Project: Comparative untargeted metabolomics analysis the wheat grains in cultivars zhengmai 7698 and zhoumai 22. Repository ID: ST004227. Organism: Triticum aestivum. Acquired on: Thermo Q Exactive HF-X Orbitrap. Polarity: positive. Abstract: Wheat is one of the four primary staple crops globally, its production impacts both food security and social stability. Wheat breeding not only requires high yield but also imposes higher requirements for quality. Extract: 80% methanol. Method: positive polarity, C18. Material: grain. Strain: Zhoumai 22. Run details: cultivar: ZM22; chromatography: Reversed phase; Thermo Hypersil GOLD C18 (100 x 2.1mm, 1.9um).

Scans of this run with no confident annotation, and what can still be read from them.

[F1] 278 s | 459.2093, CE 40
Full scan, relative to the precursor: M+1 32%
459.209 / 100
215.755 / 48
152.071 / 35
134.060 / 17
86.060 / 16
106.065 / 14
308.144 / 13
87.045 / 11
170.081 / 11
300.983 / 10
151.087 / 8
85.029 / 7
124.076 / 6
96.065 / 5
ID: By mass alone: 151.087 C8H11N2O+, 124.076 C7H10NO+, 106.065 C7H8N+, 87.045 C4H7O2+, 86.060 C4H8NO+, 85.029 C4H5O2+.

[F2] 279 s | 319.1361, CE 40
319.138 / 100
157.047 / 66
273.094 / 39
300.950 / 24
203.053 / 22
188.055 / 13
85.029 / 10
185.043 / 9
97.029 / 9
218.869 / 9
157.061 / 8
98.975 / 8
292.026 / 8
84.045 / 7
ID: Precursor loses C2H6O to 273.094. By mass alone: 157.061 C6H9N2O3+, 97.029 C5H5O2+, 85.029 C4H5O2+, 84.045 C4H6NO+. The spectrum may be mixed.

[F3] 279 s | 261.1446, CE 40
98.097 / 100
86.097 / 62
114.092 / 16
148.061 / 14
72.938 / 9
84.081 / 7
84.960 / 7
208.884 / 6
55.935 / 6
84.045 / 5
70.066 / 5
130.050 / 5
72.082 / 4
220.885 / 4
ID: Tentative composition C11H21N2O5+. The call may need more than this one scan. Estimated probability 0.80. The spectrum may be mixed.
Annotated peaks: 148.061 = C5H10NO4+ (loss of C6H11NO); 130.050 = C5H8NO3+ (loss of C6H13NO2); 114.092 = C6H12NO+ (loss of C5H9NO4); 98.097 = C6H12N+ (loss of C5H9NO5); 86.097 = C5H12N+ (loss of C6H9NO5); 84.081 = C5H10N+ (loss of C6H11NO5); 84.045 = C4H6NO+ (loss of C7H15NO4); 72.082 = C4H10N+ (loss of C7H11NO5); 70.066 = C4H8N+ (loss of C7H13NO5)

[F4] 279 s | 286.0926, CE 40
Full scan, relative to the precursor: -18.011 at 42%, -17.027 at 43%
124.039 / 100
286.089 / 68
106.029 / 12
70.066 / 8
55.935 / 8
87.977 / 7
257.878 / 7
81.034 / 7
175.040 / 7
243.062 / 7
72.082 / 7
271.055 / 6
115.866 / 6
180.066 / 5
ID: Precursor loses C6H10O5 to 124.039, C6H12O6 to 106.029. Tentative formulas, best first: C12H16NO7+ (54% of fragment height). If C12H16NO7+: assigned ions: 180.066 C9H10NO3+, 175.040 C10H7O3+, 124.039 C6H6NO2+, 106.029 C6H4NO+, 81.034 C5H5O+, 72.082 C4H10N+, 70.066 C4H8N+.

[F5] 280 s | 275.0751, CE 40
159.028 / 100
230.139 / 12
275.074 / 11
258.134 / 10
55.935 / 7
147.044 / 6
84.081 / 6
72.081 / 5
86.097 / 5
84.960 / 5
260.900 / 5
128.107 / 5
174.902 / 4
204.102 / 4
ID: [M+Na]+ of C10H12N4O4; a weak lead is Deoxyinosine, O=c1[nH]cnc2c1ncn2C1CC(O)C(CO)O1 or something close to it. Estimated probability 0.60. The spectrum may be mixed.
Annotated peaks: 275.074 = precursor; 159.028 = C5H4N4NaO+ (loss of C5H8O3); 84.081 = C5H10N+ (loss of C5H2N3NaO4); 72.081 = C4H10N+
Candidates for C10H12N4O4 [M+Na]+, with the chance of each: Deoxyinosine, O=c1[nH]cnc2c1ncn2C1CC(O)C(CO)O1, p=0.39; O=c1[nH]cnc2c1ncn2C1OC(CO)CC1O, p=0.05; not listed, p=0.56

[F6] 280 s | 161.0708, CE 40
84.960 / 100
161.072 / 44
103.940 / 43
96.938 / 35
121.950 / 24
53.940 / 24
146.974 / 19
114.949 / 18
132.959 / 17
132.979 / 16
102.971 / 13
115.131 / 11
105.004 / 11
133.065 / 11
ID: Unassigned. The spectrum may be mixed.

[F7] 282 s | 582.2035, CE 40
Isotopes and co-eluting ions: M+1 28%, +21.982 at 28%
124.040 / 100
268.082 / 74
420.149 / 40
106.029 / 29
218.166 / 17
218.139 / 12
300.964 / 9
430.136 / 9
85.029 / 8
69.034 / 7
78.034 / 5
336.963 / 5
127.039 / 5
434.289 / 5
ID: By mass alone: 124.040 C6H6NO2+, 85.029 C4H5O2+, 78.034 C5H4N+, 69.034 C4H5O+.

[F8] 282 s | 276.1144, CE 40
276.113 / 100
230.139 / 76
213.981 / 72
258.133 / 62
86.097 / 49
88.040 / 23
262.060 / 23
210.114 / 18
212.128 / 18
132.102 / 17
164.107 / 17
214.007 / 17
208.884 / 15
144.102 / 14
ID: By mass alone: 86.097 C5H12N+. Commonly read as 86.097 (leucine or isoleucine immonium), though other structures fit. The spectrum may be mixed.
